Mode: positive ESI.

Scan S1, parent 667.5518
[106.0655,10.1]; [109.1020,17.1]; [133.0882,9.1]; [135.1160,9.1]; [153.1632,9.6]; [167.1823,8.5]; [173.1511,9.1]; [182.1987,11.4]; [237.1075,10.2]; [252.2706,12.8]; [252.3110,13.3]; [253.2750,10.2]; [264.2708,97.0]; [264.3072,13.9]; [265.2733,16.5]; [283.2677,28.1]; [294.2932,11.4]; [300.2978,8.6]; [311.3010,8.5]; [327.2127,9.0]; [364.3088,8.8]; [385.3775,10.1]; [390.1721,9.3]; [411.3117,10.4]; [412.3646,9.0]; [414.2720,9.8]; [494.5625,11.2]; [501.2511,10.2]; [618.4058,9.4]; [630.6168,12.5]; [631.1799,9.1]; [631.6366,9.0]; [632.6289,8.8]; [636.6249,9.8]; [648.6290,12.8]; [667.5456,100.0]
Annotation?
By mass alone: 153.1632 C11H21+, 135.1160 C10H15+, 109.1020 C8H13+, 106.0655 C7H8N+. Retention time: 11.8 min.

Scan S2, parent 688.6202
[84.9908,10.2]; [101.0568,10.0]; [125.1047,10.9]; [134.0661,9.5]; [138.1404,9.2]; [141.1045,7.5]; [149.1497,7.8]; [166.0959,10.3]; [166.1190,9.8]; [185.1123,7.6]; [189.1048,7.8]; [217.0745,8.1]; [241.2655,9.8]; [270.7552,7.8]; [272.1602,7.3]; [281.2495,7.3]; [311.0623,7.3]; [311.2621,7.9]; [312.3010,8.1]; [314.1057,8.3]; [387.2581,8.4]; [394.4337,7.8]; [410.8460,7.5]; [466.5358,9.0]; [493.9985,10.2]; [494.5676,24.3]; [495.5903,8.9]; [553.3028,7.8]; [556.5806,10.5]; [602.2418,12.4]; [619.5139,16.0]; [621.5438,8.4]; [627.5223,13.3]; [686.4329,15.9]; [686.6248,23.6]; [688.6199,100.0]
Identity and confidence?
The ion is C42H83NNaO4+. Another ion of the same compound would help confirm this. Retention time: 11.9 min.

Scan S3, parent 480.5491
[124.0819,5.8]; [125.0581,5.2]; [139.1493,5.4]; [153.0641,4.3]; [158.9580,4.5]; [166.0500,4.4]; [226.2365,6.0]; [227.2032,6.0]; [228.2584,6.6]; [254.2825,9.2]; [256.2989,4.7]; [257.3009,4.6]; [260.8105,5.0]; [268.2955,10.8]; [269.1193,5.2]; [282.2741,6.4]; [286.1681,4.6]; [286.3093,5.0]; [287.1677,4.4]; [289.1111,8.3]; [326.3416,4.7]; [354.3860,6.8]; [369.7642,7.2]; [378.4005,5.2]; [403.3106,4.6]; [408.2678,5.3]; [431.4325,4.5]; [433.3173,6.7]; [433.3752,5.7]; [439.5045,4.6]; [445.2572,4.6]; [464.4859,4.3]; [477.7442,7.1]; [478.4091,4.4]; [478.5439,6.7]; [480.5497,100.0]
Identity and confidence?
Best ion formula, uncertain: C33H70N+. A better scan would help confirm this. Retention time: 12.0 min.

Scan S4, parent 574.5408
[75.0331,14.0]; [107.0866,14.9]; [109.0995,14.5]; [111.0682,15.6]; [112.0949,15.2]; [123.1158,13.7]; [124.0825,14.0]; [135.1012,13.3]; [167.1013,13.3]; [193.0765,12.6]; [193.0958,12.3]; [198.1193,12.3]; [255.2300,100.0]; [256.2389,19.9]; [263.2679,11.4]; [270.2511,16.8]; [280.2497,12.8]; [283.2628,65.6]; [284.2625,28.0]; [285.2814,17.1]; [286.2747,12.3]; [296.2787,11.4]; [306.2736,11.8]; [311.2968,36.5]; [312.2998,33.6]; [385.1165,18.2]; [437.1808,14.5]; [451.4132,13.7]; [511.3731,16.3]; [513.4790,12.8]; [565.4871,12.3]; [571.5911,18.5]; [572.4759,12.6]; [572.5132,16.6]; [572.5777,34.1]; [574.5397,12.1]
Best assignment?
Best ion formula, uncertain: C34H72NO5+. Retention time: 12.1 min.

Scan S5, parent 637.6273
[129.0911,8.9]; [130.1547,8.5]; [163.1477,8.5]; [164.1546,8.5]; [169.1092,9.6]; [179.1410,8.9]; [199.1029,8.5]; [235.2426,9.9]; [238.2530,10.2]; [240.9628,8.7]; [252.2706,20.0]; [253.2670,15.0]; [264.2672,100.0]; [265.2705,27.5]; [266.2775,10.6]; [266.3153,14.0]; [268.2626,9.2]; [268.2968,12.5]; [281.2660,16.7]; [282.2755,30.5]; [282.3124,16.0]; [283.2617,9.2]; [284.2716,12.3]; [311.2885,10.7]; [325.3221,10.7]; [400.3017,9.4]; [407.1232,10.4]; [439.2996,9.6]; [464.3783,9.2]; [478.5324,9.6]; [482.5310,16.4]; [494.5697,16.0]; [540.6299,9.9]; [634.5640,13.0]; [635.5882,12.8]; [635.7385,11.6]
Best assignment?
Best ion formula, uncertain: C40H81N2O3+. A better scan would help confirm this. Much of the strong signal is not assigned to this ion. Retention time: 12.2 min.

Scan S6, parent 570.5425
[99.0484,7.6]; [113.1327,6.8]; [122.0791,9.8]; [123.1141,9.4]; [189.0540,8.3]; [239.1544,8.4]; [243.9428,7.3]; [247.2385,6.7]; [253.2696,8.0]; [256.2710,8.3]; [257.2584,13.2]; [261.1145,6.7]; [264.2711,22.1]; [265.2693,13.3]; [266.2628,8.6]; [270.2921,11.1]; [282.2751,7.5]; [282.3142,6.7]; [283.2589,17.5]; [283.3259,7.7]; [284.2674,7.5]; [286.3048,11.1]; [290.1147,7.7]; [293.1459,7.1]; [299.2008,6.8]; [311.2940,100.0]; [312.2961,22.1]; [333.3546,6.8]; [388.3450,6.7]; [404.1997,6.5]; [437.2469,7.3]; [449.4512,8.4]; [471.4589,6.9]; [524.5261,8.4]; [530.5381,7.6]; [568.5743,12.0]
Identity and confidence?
Best ion formula, uncertain: C35H72NO4+. A better scan would help confirm this. Retention time: 12.3 min.

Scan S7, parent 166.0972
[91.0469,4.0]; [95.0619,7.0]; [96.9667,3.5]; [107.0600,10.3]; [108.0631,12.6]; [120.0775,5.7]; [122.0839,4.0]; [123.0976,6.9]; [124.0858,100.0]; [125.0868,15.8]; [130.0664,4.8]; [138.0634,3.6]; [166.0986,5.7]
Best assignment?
Ion C8H12N3O+, likely [M+H]+ of C8H11N3O; structure open. A better scan would help confirm this. Estimated probability 0.79. Retention time: 12.4 min.
Annotated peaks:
- m/z 166.0986 C8H12N3O+ (precursor)
- m/z 124.0858 C6H10N3+
- m/z 107.0600 C6H7N2+
Ranked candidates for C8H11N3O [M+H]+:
- 0.15 N-(4,6-dimethylpyrimidin-2-yl)acetamide, CC(=O)Nc1nc(C)cc(C)n1
- 0.85 something else

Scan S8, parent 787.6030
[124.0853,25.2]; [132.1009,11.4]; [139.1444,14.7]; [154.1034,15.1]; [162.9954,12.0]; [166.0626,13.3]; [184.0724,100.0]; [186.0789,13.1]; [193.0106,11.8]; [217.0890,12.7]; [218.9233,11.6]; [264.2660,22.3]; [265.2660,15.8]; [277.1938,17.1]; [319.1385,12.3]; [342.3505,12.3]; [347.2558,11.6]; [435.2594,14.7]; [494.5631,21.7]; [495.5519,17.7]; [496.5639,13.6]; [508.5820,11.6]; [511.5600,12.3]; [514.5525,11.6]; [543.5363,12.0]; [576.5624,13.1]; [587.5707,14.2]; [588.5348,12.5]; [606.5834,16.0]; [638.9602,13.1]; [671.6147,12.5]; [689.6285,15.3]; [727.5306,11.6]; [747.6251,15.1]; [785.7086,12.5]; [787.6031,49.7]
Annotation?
Best ion formula, uncertain: C44H85NO8P+. What was isolated is the M+1 isotope of that ion. Retention time: 12.4 min.

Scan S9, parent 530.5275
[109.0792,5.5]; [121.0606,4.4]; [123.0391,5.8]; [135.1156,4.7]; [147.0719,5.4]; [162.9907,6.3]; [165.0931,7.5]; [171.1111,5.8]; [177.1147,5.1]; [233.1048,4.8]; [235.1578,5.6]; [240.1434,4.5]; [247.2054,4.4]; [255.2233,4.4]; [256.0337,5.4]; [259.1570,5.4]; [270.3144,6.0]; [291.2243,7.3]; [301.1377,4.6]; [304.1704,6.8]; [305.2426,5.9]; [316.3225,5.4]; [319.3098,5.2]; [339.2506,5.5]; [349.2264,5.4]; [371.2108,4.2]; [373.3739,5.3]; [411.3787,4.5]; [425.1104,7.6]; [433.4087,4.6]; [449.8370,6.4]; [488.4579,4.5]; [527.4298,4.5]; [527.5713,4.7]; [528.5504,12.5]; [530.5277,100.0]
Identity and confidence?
Best ion formula, uncertain: C34H69NNaO+. Another ion of the same compound would help confirm this. Retention time: 12.6 min.

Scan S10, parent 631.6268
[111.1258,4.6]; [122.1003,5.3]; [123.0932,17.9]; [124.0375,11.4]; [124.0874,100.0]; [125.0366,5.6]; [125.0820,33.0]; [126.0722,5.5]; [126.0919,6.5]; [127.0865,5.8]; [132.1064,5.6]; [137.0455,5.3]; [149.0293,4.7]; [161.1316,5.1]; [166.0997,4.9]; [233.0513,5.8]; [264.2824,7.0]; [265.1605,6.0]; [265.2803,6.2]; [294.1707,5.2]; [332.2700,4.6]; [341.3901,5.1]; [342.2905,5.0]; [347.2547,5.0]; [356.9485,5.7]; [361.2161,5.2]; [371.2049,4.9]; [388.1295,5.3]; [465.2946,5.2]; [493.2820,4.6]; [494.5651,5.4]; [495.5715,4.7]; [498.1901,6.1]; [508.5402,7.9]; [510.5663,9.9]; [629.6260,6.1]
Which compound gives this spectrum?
By mass alone: 161.1316 C12H17+, 126.0919 C7H12NO+. Retention time: 12.7 min.

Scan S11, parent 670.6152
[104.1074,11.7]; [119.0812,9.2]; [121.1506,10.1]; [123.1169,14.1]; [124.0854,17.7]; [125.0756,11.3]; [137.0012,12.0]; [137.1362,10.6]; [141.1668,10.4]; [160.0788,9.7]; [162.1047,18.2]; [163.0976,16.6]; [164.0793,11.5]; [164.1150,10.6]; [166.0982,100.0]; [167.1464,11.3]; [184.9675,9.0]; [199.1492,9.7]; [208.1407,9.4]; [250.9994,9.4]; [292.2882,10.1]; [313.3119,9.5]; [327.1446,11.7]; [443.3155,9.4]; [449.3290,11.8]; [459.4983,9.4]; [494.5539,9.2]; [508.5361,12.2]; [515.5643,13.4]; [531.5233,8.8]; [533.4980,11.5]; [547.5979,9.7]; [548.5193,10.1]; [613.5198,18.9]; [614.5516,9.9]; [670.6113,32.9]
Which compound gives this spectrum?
Best ion formula, uncertain: C42H81NNaO3+. Another ion of the same compound would help confirm this. Retention time: 12.7 min.

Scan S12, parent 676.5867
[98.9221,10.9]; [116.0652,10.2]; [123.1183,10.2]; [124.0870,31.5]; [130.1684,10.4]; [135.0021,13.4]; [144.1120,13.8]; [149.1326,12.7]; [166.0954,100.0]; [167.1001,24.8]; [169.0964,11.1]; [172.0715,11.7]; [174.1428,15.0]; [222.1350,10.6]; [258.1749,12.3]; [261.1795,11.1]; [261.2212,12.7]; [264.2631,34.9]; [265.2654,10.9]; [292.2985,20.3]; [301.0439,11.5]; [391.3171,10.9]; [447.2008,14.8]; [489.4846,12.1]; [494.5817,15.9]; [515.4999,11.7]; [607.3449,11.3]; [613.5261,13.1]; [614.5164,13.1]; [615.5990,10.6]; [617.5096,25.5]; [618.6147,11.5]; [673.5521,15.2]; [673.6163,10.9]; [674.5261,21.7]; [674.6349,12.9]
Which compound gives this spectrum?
Precursor loses C3H9N to 617.5096. By mass alone: 149.1326 C11H17+, 144.1120 C6H14N3O+. Retention time: 12.8 min.

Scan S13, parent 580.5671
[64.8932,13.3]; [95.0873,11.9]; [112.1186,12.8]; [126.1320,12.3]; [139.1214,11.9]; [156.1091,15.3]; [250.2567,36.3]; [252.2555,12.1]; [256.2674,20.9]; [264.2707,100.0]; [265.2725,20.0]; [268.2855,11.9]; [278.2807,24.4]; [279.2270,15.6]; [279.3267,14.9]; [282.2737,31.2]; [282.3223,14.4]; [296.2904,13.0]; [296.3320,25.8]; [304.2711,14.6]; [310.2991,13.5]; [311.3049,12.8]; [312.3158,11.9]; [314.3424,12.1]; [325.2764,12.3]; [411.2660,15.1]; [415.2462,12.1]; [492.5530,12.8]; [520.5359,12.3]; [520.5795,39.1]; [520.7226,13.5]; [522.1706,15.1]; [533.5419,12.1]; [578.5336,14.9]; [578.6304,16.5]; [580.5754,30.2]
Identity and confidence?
Best ion formula, uncertain: C37H74NO3+. Much of the strong signal is not assigned to this ion. Retention time: 12.9 min.

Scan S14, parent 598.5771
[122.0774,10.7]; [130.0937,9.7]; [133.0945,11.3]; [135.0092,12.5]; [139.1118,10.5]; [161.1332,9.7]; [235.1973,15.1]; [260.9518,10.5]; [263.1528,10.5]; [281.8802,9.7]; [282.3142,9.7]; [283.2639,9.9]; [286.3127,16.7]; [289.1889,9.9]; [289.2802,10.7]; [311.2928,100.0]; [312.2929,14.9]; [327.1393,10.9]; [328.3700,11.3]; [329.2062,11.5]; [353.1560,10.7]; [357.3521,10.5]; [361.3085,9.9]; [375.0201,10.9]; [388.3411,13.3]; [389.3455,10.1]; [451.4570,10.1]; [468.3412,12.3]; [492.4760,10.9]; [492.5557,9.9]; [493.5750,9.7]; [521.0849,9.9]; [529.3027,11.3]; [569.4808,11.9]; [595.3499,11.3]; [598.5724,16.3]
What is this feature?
Best ion formula, uncertain: C37H76NO4+. Retention time: 13.0 min.

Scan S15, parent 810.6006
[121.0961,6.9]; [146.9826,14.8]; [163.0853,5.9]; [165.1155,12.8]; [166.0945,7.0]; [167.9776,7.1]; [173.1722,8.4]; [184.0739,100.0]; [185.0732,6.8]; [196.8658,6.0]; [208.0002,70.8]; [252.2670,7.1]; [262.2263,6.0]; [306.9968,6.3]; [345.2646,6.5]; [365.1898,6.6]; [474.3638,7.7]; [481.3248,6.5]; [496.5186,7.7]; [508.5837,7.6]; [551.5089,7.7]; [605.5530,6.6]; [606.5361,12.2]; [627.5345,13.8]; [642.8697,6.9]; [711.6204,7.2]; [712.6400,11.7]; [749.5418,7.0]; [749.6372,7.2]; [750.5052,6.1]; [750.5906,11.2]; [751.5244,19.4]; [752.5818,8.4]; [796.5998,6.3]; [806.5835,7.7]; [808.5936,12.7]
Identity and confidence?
Ion C46H85NO8P+, likely [M+H]+ of C46H84NO8P; structure open. Class: Glycerophospholipids. Estimated probability 0.81. Retention time: 13.1 min.
Annotated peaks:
- m/z 751.5244 C43H76O8P+
- m/z 627.5345 C41H71O4+
- m/z 508.5837 C35H74N+
- m/z 365.1898 C27H25O+
- m/z 345.2646 C19H37O5+
- m/z 252.2670 C17H34N+
- m/z 208.0002 C5H7NO6P+
- m/z 184.0739 C5H15NO4P+
- m/z 165.1155 C10H15NO+•

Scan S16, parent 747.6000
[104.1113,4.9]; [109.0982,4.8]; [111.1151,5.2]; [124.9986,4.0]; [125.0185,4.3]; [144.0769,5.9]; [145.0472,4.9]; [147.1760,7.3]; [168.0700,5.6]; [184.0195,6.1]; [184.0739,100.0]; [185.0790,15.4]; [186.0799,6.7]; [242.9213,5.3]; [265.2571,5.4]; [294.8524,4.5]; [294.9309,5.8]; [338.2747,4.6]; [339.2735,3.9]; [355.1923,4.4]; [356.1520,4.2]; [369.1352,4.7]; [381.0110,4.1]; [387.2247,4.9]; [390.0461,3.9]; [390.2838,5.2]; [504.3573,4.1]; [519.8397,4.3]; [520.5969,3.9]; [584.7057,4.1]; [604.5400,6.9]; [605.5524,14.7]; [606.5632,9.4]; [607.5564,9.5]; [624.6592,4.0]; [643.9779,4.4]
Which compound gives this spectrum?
Best ion formula, uncertain: C41H84N2O7P+. Estimated probability 0.74. Retention time: 13.3 min.
Annotated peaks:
- m/z 604.5400 C35H75NO4P+
- m/z 184.0739 C5H15NO4P+
- m/z 124.9986 C4HN2O3+

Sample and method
Study organism: Pseudomonas aeruginosa group
Mass spectrometer: maXis
Study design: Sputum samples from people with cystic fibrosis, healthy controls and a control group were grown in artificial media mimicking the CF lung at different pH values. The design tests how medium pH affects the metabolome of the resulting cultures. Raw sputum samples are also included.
Run details: health: cystic fibrosis; setting: pH 6; material: sputum culture in artificial CF medium
Data set: WinCF pH Experiments
MassIVE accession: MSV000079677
